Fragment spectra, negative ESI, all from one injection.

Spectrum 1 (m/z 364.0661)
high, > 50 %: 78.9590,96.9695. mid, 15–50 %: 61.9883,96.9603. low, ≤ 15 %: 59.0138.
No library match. No confident formula. CE 27.5.

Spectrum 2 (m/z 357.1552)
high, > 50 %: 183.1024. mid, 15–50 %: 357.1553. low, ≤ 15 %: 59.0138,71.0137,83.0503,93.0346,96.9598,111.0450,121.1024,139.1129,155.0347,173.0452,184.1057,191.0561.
Ion C17H25O8-, likely [M-H]- of C17H26O8; structure open. Confidence 0.77. CE 27.5.
Peaks: 357.1553: precursor; 183.1024: C10H15O3-; 173.0452: C7H9O5-; 155.0347: C7H7O4-; 139.1129: C9H15O-; 121.1024: C9H13-; 93.0346: C6H5O-; 59.0138: C2H3O2-

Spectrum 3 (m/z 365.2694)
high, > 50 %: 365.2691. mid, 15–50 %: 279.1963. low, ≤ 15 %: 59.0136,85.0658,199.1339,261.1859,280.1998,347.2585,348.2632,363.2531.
The ion is C22H37O4-. CE 27.5.

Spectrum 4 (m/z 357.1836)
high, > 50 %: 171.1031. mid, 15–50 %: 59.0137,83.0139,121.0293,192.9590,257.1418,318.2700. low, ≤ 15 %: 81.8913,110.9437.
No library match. Formula candidates: C18H30O5P- (score 0.76, explains 57%). The first would be C18H31O5P as [M-H]-. If C18H30O5P-: peaks explained: 121.0293 C7H5O2-, 83.0139 C4H3O2-, 59.0137 C2H3O2-. CE 27.5.

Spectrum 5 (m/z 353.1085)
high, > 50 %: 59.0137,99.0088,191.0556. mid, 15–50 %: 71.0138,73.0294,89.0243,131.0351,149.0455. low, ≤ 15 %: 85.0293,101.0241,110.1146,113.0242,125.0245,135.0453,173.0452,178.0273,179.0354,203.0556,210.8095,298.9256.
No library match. No confident formula. Neutral losses: C6H10O5 to 191.0556. Fragments with one fitting formula: 125.0245 C6H5O3-, 113.0242 C5H5O3-, 101.0241 C4H5O3-, 99.0088 C4H3O3-, 89.0243 C3H5O3-, 85.0293 C4H5O2-, 73.0294 C3H5O2-, 71.0138 C3H3O2-, 59.0137 C2H3O2-. Commonly read as 89.0243 (lactate), though other structures fit. CE 27.5.

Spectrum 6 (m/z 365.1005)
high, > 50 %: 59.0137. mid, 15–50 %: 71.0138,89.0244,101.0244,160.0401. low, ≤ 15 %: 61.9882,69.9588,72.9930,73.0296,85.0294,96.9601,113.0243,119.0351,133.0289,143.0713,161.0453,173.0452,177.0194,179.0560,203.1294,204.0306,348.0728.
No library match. No confident formula. Fragments with one fitting formula: 143.0713 C7H11O3-, 113.0243 C5H5O3-, 101.0244 C4H5O3-, 89.0244 C3H5O3-, 73.0296 C3H5O2-, 71.0138 C3H3O2-, 59.0137 C2H3O2-. Commonly read as 89.0244 (lactate), though other structures fit. CE 27.5.

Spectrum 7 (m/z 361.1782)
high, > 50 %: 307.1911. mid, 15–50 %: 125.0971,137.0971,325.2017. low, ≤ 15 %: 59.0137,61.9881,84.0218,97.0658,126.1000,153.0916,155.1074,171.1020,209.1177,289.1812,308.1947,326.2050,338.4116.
Best ion formula, uncertain: C18H30ClO5-. Confidence 0.51. CE 27.5.
Peaks: 325.2017: C18H29O5-; 289.1812: C18H25O3-; 155.1074: C9H15O2-; 137.0971: C9H13O-; 125.0971: C8H13O-; 97.0658: C6H9O-; 59.0137: C2H3O2-

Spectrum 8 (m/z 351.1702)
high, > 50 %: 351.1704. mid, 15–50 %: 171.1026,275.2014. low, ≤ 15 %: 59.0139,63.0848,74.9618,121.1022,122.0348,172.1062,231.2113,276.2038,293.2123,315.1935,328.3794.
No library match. No confident formula. Fragments with one fitting formula: 121.1022 C9H13-, 59.0139 C2H3O2-. CE 27.5.

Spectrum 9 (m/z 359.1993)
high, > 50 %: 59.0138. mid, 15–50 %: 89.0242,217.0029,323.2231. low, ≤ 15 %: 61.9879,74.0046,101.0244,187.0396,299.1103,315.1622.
Best ion formula, uncertain: C19H32ClO4-. Confidence 0.78. CE 27.5.
Peaks: 323.2231: C19H31O4-; 101.0244: C4H5O3-; 89.0242: C3H5O3-; 59.0138: C2H3O2-

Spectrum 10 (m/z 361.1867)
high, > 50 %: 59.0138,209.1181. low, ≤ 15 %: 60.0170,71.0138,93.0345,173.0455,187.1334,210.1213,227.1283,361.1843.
Best ion formula, uncertain: C17H29O8-. Confidence 0.57. CE 27.5.
Peaks: 361.1843: precursor; 209.1181: C12H17O3-; 59.0138: C2H3O2-

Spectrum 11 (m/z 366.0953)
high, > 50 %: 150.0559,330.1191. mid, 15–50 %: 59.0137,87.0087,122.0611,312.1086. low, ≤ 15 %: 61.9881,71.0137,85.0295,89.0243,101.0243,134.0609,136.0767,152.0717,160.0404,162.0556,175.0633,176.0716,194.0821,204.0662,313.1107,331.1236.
Ion C14H21ClNO8-, likely [M+Cl]- of C14H21NO8; structure open. Confidence 0.78. CE 27.5.
Peaks: 312.1086: C14H18NO7-; 204.0662: C11H10NO3-; 176.0716: C10H10NO2-; 160.0404: C9H6NO2-; 152.0717: C8H10NO2-; 150.0559: C8H8NO2-; 136.0767: C8H10NO-; 134.0609: C8H8NO-; 122.0611: C7H8NO-; 101.0243: C4H5O3-; 89.0243: C3H5O3-; 87.0087: C3H3O3-; 71.0137: C3H3O2-; 59.0137: C2H3O2-
Chance of each structure for C14H21NO8 [M+Cl]-: Cc1ncc(COCC2OC(O)C(O)C(O)C2O)c(CO)c1O (0.06); Pyridoxine + O-Hex, Cc1ncc(COC2OC(CO)C(O)C(O)C2O)c(CO)c1O (0.06); none of these (0.88)

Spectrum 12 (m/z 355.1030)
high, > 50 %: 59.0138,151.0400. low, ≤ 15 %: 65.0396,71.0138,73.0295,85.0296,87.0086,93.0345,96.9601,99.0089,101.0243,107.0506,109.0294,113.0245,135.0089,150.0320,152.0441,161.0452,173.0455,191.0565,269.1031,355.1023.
Ion C16H19O9-, likely [M-H]- of C16H20O9; structure open. Confidence 0.78. CE 27.5.
Peaks: 355.1023: precursor; 269.1031: C13H17O6-; 191.0565: C7H11O6-; 173.0455: C7H9O5-; 161.0452: C6H9O5-; 151.0400: C8H7O3-; 113.0245: C5H5O3-; 109.0294: C6H5O2-; 101.0243: C4H5O3-; 93.0345: C6H5O-; 85.0296: C4H5O2-; 71.0138: C3H3O2-; 59.0138: C2H3O2-

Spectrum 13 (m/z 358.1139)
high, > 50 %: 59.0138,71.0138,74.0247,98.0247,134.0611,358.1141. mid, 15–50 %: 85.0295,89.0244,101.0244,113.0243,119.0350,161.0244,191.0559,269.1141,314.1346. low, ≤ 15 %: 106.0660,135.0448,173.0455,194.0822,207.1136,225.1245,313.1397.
Ion C15H20NO9-, likely [M-H]- of C15H21NO9; structure open. Confidence 0.77. CE 27.5.
Peaks: 358.1141: precursor; 194.0822: C10H12NO3-; 191.0559: C7H11O6-; 173.0455: C7H9O5-; 161.0244: C9H5O3-; 135.0448: C8H7O2-; 134.0611: C8H8NO-; 119.0350: C4H7O4-; 113.0243: C5H5O3-; 106.0660: C7H8N-; 101.0244: C4H5O3-; 98.0247: C4H4NO2-; 89.0244: C3H5O3-; 85.0295: C4H5O2-; 74.0247: C2H4NO2-; 71.0138: C3H3O2-; 59.0138: C2H3O2-

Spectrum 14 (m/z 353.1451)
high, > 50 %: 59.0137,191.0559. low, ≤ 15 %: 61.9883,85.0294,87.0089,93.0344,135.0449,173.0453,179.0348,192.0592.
Ion C14H25O10-, likely [M-H]- of C14H26O10; structure open. Class: Organooxygen compounds. Confidence 0.73. CE 27.5.
Peaks: 191.0559: C7H11O6-; 179.0348: C9H7O4-; 173.0453: C7H9O5-; 135.0449: C8H7O2-; 93.0344: C6H5O-; 85.0294: C4H5O2-; 59.0137: C2H3O2-

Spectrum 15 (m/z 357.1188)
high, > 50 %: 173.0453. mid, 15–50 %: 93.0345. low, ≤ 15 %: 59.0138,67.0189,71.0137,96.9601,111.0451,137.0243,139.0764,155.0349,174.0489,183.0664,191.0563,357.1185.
Best ion formula, uncertain: C16H21O9-. Confidence 0.86. CE 27.5.
Peaks: 357.1185: precursor; 173.0453: C7H9O5-; 155.0349: C7H7O4-; 139.0764: C8H11O2-; 137.0243: C7H5O3-; 111.0451: C6H7O2-; 93.0345: C6H5O-; 71.0137: C3H3O2-; 67.0189: C4H3O-; 59.0138: C2H3O2-

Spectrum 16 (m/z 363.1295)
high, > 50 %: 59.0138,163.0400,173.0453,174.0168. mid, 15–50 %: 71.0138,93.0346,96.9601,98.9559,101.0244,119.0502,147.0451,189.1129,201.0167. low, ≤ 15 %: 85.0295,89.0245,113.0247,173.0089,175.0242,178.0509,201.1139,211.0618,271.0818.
Ion C15H23O10-, likely [M-H]- of C15H24O10; structure open. Confidence 0.79. CE 27.5.
Peaks: 211.0618: C10H11O5-; 201.1139: C10H17O4-; 189.1129: C9H17O4-; 174.0168: C6H6O6-•; 173.0453: C7H9O5-; 173.0089: C6H5O6-; 163.0400: C9H7O3-; 147.0451: C9H7O2-; 119.0502: C8H7O-; 113.0247: C5H5O3-; 101.0244: C4H5O3-; 93.0346: C6H5O-; 89.0245: C3H5O3-; 85.0295: C4H5O2-; 71.0138: C3H3O2-; 59.0138: C2H3O2-

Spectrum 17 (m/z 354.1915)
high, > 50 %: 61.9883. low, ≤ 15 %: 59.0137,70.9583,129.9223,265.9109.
Best ion formula, uncertain: C18H28NO6-. Confidence 0.54. CE 27.5.
Peaks: 59.0137: C2H3O2-

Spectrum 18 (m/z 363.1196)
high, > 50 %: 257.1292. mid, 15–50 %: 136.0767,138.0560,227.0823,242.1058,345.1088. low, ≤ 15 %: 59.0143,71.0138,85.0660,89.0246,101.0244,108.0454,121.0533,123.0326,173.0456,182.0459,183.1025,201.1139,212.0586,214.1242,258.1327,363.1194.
Best ion formula, uncertain: C17H19N2O7-. Confidence 0.57. CE 27.5.
Peaks: 363.1194: precursor; 257.1292: C15H17N2O2-; 242.1058: C14H14N2O2-•; 227.0823: C13H11N2O2-; 214.1242: C14H16NO-; 183.1025: C10H15O3-; 173.0456: C7H9O5-; 138.0560: C7H8NO2-; 136.0767: C8H10NO-; 108.0454: C6H6NO-; 71.0138: C3H3O2-; 59.0143: C2H3O2-

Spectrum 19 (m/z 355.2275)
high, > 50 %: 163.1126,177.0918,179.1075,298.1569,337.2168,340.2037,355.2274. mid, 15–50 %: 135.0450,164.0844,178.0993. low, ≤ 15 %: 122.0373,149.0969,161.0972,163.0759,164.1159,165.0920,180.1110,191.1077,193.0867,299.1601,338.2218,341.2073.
Ion C23H31O3-, likely [M-H]- of C23H32O3; structure open. Confidence 0.99. CE 27.5.
Peaks: 355.2274: precursor; 193.0867: C11H13O3-; 191.1077: C12H15O2-; 179.1075: C11H15O2-; 177.0918: C11H13O2-; 165.0920: C10H13O2-; 164.0844: C10H12O2-•; 163.1126: C11H15O-; 161.0972: C11H13O-; 149.0969: C10H13O-; 135.0450: C8H7O2-

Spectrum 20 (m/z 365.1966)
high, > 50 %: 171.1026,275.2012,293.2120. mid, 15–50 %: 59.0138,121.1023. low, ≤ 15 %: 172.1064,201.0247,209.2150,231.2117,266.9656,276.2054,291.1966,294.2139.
Ion C20H29O6-, likely [M-H]- of C20H30O6; structure open. Confidence 0.86. CE 27.5.
Peaks: 293.2120: C18H29O3-; 291.1966: C18H27O3-; 171.1026: C9H15O3-; 121.1023: C9H13-; 59.0138: C2H3O2-
Chance of each structure for C20H30O6 [M-H]-: CCC=CCC=CC=CC(CCCCCCCC(=O)O)OC(=O)C(=O)O (in silico) (0.12); none of these (0.88)

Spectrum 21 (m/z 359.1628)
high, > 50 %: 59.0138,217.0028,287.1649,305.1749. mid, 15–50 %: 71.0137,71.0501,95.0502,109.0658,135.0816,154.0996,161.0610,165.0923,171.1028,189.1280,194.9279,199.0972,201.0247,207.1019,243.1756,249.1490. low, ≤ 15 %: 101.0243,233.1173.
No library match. No confident formula. Fragments with one fitting formula: 171.1028 C9H15O3-, 135.0816 C9H11O-, 109.0658 C7H9O-, 101.0243 C4H5O3-, 95.0502 C6H7O-, 71.0501 C4H7O-, 71.0137 C3H3O2-, 59.0138 C2H3O2-. CE 27.5.

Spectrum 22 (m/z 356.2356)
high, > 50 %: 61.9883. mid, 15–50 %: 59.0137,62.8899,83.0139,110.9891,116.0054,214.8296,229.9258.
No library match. No confident formula. Fragments with one fitting formula: 83.0139 C4H3O2-, 59.0137 C2H3O2-. CE 27.5.

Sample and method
Study organism: Calystegia hederacea
Instrument: Q Exactive
Project: Reference metabolome of Calystegia hederacea, several tissues, redundant spectra removed
